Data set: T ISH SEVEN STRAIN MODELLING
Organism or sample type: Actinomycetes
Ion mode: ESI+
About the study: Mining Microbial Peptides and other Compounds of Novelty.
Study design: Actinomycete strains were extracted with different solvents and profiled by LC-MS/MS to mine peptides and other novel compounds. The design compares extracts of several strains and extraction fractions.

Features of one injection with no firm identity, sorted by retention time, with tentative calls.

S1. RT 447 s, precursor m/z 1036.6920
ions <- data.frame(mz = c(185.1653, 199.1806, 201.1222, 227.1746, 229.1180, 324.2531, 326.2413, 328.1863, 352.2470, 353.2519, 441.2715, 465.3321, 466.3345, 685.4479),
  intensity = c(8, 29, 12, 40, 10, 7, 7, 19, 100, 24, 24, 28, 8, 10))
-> C53H94N7O13+; most likely C53H93N7O13 as [M+H]+. No structure assigned.
Possible structures for C53H93N7O13 [M+H]+ (probability): Surfactin C, CC(C)CCCCCCCCCC1CC(O)=NC(CCC(=O)O)C(O)=NC(CC(C)C)C(O)=NC(CC(C)C)C(O)=NC(C(C)C)C(O)=NC(CC(=O)O)C(O)=NC(CC(C)C)C(O)=NC(CC(C)C)C(=O)O1: 11% | CCCCCCCCCCCCC1CC(=O)NC(CCC(=O)O)C(=O)NC(CC(C)C)C(=O)NC(CC(C)C)C(=O)NC(C(C)C)C(=O)NC(CC(=O)O)C(=O)NC(CC(C)C)C(=O)NC(CC(C)C)C(=O)O1: 11% | CCC(C)CCCCCCCCC1CC(O)=NC(CCC(=O)O)C(O)=NC(CC(C)C)C(O)=NC(CC(C)C)C(O)=NC(C(C)C)C(O)=NC(CC(=O)O)C(O)=NC(CC(C)C)C(O)=NC(CC(C)C)C(=O)O1: 6% | CC(C)CCCCCCCCCCC1OC(=O)C(CC(C)C)NC(=O)C(CC(C)C)NC(=O)C(CC(=O)O)NC(=O)C(C(C)C)NC(=O)C(CC(C)C)NC(=O)C(CC(C)C)NC(=O)C(CCC(=O)O)NC1=O: 4% | none of these: 68%
Assigned peaks: 185.1653 C10H21N2O+ | 199.1806 C11H23N2O+ | 201.1222 C9H17N2O3+ | 227.1746 C12H23N2O2+ | 324.2531 C19H34NO3+ | 326.2413 C17H32N3O3+

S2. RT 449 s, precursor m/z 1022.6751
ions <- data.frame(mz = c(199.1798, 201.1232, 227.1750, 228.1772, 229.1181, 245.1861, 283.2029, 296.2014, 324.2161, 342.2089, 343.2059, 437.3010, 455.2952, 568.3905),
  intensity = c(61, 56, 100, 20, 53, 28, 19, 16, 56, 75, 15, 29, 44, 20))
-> [M+H]+ of C52H91N7O13; a weak lead is [Leu4]Surfactin, CC(C)CCCCCCCC1CC(=O)NC(CCC(=O)O)C(=O)NC(CC(C)C)C(=O)NC(CC(C)C)C(=O)NC(CC(C)C)C(=O)NC(CC(=O)O)C(=O)NC(CC(C)C)C(=O)NC(CC(C)C)C(=O)O1 or something close to it. Likely class: Peptidomimetics.
Assigned peaks: 199.1798 C11H23N2O+ | 201.1232 C9H17N2O3+ | 227.1750 C12H23N2O2+ | 245.1861 C12H25N2O3+

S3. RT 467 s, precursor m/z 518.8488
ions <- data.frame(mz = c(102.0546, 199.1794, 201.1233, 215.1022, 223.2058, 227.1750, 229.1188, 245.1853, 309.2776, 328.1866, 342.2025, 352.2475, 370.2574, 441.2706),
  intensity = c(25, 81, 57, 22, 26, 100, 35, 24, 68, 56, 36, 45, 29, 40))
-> Low-mass fragments fit 102.0546 C4H8NO2+.

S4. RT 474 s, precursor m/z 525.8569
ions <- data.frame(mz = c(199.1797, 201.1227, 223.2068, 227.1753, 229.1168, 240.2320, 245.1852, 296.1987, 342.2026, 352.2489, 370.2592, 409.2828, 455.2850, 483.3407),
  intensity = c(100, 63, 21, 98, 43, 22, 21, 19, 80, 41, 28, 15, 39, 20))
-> Not annotated.

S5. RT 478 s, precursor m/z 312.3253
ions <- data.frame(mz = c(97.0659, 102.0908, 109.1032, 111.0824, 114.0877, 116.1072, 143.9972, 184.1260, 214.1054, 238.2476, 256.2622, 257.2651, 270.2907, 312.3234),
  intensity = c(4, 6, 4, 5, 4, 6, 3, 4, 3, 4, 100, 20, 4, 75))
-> Neutral losses: C4H8 to 256.2622. Low-mass fragments fit 116.1072 C6H14NO+. Candidate ion formulas, none certain: C20H42NO+ 0.42.

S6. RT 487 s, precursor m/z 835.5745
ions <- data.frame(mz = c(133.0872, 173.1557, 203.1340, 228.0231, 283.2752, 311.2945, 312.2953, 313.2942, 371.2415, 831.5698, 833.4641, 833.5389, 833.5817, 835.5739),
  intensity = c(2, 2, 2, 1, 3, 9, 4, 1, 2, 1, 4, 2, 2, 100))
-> Tentative composition C42H84NaO14+. Another ion of the same compound would help confirm this.

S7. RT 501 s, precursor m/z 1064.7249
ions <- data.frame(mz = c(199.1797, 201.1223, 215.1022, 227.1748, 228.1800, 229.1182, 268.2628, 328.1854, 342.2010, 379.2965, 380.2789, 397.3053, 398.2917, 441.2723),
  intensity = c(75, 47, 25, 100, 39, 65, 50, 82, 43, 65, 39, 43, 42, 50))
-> Tentative composition C55H98N7O13+. Likely class: Peptidomimetics.
Possible structures for C55H97N7O13 [M+H]+ (probability): CCC(C)C1NC(=O)C(CC(C)C)NC(=O)C(CC(=O)O)NC(=O)C(CC(C)C)NC(=O)C(CC(C)C)NC(=O)C(CC(C)C)NC(=O)C(CCC(=O)O)NC(=O)CC(CCCCCCCCCCC(C)C)OC1=O: 11% | Pumilacidin D, CC(C)CCCCCCCCCCCC1CC(O)=NC(CCC(=O)O)C(O)=NC(CC(C)C)C(O)=NC(CC(C)C)C(O)=NC(CC(C)C)C(O)=NC(CC(=O)O)C(O)=NC(CC(C)C)C(O)=NC(C(C)C)C(=O)O1: 7% | none of these: 82%
Assigned peaks: 199.1797 C11H23N2O+ | 201.1223 C9H17N2O3+ | 227.1748 C12H23N2O2+ | 268.2628 C17H34NO+ | 398.2917 C23H36N5O+

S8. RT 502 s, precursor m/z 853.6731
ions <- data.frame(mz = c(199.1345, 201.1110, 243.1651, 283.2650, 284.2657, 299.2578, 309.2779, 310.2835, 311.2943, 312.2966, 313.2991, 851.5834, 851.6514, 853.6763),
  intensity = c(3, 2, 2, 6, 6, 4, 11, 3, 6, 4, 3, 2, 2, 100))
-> Tentative composition C50H93O10+.

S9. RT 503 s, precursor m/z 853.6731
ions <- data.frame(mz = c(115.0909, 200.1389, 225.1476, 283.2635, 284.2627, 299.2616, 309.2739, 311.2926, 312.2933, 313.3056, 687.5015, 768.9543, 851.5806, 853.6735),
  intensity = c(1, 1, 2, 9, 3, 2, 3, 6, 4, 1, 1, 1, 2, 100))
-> Tentative composition C48H94NaO10+. Another ion of the same compound would help confirm this.

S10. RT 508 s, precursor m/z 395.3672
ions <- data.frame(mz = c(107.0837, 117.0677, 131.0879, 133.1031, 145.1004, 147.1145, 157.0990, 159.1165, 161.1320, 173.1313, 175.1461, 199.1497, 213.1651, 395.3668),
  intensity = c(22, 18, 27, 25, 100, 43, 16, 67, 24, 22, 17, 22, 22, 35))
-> Tentative composition C29H47+. Likely class: Steroids and steroid derivatives.
Possible structures (probability): Ikshusterol, CCC(CCC(C)C1CCC2C3C(O)C=C4CC(O)CCC4(C)C3CCC12C)C(C)C as [M+H-2H2O]+: 19% | Stigmast-4-ene-3,6-diol, CCC(CCC(C)C1CCC2C3CC(O)C4=CC(O)CCC4(C)C3CCC12C)C(C)C as [M+H-2H2O]+: 4% | CCC(CCC(C)C1CCC2C3C=CC4=CC=CCC4(C)C3CCC12C)C(C)C as [M+H]+: 4% | none of these: 73%
Assigned peaks: 107.0837 C8H11+ | 145.1004 C11H13+ | 159.1165 C12H15+ | 161.1320 C12H17+ | 173.1313 C13H17+ | 175.1461 C13H19+ | 395.3668 precursor

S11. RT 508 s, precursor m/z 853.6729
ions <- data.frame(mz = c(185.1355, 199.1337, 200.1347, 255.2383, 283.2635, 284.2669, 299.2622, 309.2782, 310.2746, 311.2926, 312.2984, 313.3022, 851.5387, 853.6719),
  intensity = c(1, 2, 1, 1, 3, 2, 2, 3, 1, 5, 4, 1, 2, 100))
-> Tentative composition C50H93O10+.

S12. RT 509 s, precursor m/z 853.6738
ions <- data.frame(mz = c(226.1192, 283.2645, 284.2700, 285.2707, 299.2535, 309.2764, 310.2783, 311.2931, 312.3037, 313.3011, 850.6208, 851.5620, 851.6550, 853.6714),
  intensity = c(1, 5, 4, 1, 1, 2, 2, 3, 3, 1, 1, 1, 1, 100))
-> The ion is C48H94NaO10+. Another ion of the same compound would help confirm this.

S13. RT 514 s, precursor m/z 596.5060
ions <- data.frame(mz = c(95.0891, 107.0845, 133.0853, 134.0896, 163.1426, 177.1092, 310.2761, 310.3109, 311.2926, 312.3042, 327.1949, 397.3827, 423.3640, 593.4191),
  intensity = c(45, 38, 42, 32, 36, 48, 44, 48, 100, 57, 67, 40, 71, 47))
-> Tentative composition C32H70NO8+. This scan alone may not settle the call.

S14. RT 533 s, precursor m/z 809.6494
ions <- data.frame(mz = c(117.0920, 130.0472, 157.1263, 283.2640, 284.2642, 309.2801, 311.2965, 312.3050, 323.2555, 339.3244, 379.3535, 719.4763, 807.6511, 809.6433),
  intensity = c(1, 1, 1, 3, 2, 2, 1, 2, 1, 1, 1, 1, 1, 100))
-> Tentative composition C46H90NaO9+. Another ion of the same compound would help confirm this.

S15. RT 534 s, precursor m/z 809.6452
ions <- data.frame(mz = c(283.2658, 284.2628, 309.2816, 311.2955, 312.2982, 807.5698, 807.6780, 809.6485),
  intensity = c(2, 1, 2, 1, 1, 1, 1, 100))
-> Tentative composition C46H90NaO9+. Another ion of the same compound would help confirm this.

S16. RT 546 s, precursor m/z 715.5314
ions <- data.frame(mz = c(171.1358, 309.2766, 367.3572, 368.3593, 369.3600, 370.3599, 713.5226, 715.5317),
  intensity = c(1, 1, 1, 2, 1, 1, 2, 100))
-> The ion is C38H76NaO10+. Another ion of the same compound would help confirm this.

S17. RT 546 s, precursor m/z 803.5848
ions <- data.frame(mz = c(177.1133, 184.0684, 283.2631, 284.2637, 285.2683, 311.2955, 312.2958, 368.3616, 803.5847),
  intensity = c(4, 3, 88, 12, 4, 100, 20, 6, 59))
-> C42H84NaO12+; most likely C42H84O12 as [M+Na]+. No structure assigned. Another ion of the same compound would help confirm this.
Assigned peaks: 283.2631 C18H35O2+ | 311.2955 C20H39O2+ | 803.5847 precursor

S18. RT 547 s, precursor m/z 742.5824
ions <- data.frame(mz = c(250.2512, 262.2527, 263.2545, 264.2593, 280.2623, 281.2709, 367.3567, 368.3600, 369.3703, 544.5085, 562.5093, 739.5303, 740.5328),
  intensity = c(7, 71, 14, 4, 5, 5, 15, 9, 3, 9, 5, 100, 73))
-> The ion is C42H80NO9+. Some main peaks are unassigned, so the spectrum may be mixed.

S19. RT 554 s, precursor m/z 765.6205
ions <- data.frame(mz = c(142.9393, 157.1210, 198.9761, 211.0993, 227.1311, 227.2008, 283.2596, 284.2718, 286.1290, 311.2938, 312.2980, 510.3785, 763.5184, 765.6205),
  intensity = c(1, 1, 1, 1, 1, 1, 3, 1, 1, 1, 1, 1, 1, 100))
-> Tentative composition C44H86NaO8+. Another ion of the same compound would help confirm this.
Assigned peaks: 157.1210 C9H17O2+ | 227.2008 C14H27O2+ | 283.2596 C18H35O2+ | 311.2938 C20H39O2+ | 765.6205 precursor

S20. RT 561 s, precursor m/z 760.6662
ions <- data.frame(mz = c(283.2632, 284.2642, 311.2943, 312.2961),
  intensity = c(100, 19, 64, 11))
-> Likely CCCCCCCCCCCCCCCCCC(=O)OCCOCCOCCOCCOCCOC(=O)CCCCCCCCCCCCCCC or a close isomer (C44H86O8, [M+NH4]+). Likely class: Glycerolipids.
Possible structures for C44H86O8 [M+NH4]+ (probability): CCCCCCCCCCCCCCCCCC(=O)OCCOCCOCCOCCOCCOC(=O)CCCCCCCCCCCCCCC: 78% | none of these: 22%
Assigned peaks: 283.2632 C18H35O2+ | 311.2943 C20H39O2+

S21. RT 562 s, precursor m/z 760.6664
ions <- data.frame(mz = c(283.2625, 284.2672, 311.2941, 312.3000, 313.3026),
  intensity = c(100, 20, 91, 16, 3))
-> Likely CCCCCCCCCCCCCCCCCC(=O)OCCOCCOCCOCCOCCOC(=O)CCCCCCCCCCCCCCC or a close isomer (C44H86O8, [M+NH4]+). Likely class: Glycerolipids.
Possible structures for C44H86O8 [M+NH4]+ (probability): CCCCCCCCCCCCCCCCCC(=O)OCCOCCOCCOCCOCCOC(=O)CCCCCCCCCCCCCCC: 78% | none of these: 22%
Assigned peaks: 283.2625 C18H35O2+ | 311.2941 C20H39O2+

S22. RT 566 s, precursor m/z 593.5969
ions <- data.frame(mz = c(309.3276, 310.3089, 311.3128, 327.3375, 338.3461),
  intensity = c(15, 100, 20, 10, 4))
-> Candidate ion formulas, none certain: C38H77N2O2+ 0.29.

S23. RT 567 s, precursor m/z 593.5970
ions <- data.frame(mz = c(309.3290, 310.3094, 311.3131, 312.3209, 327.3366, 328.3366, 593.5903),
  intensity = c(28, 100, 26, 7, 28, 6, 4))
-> Tentative composition C38H77N2O2+. This spectrum alone may not be enough to confirm it.
Possible structures for C38H76N2O2 [M+H]+ (probability): CCCCCCCCCCCCCCCCCC(=O)NCCNC(=O)CCCCCCCCCCCCCCCCC: 39% | none of these: 61%
Assigned peaks: 310.3094 C20H40NO+ | 327.3366 C20H43N2O+ | 593.5903 precursor

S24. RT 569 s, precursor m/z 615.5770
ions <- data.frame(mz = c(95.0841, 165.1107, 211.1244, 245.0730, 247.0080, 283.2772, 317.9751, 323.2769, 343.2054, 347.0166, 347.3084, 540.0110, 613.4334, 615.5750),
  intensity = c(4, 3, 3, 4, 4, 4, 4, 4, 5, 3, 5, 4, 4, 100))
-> The ion is C38H76N2NaO2+. Another ion of the same compound would help confirm this.

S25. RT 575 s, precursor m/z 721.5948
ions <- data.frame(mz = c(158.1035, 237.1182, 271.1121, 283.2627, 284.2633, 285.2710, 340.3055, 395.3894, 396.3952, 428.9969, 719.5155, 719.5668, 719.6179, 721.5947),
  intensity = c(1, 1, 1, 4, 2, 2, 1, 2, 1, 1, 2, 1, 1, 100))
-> Tentative composition C44H81O7+. This scan alone may not settle the call.

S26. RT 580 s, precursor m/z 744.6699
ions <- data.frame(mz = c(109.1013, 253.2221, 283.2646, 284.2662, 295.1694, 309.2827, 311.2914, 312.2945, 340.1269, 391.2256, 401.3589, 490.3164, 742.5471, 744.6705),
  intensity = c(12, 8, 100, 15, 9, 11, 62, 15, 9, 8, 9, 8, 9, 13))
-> Tentative composition C44H90NO7+.

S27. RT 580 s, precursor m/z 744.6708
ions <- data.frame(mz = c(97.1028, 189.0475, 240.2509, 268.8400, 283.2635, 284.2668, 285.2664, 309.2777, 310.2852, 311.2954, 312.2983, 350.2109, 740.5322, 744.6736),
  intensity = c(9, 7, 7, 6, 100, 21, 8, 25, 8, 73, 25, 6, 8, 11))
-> Tentative composition C44H90NO7+.
Possible structures for C44H86O7 [M+NH4]+ (probability): CCCCCCCCCCCCCCCCCC(=O)OCCOCCOCCOCCOC(=O)CCCCCCCCCCCCCCCCC: 39% | CC(C)CCCCCCCCCCCCCCC(=O)OCCOCCOCCOCCOC(=O)CCCCCCCCCCCCCCC(C)C: 10% | CCCCCCCCC=CCCCCCCCCOCCOCCOCCOCCOCCOC(=O)CCCCCCCCCCCCCCC (in silico): 3% | none of these: 48%
Assigned peaks: 283.2635 C18H35O2+ | 309.2777 C20H37O2+ | 311.2954 C20H39O2+ | 744.6736 precursor

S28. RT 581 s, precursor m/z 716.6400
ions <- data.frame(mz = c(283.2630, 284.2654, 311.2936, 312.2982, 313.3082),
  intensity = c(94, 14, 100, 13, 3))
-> Likely CCCCCCCCCCCCCCCCCC(=O)OCCOCCOCCOCCOC(=O)CCCCCCCCCCCCCCC or a close isomer (C42H82O7, [M+NH4]+). Likely class: Glycerolipids.
Possible structures for C42H82O7 [M+NH4]+ (probability): CCCCCCCCCCCCCCCCCC(=O)OCCOCCOCCOCCOC(=O)CCCCCCCCCCCCCCC: 79% | none of these: 21%
Assigned peaks: 283.2630 C18H35O2+ | 311.2936 C20H39O2+

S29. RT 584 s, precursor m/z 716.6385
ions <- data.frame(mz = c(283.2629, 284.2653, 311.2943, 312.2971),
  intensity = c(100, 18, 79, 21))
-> Likely CCCCCCCCCCCCCCCCCC(=O)OCCOCCOCCOCCOC(=O)CCCCCCCCCCCCCCC or a close isomer (C42H82O7, [M+NH4]+). Likely class: Glycerolipids.
Possible structures for C42H82O7 [M+NH4]+ (probability): CCCCCCCCCCCCCCCCCC(=O)OCCOCCOCCOCCOC(=O)CCCCCCCCCCCCCCC: 79% | none of these: 21%
Assigned peaks: 283.2629 C18H35O2+ | 311.2943 C20H39O2+
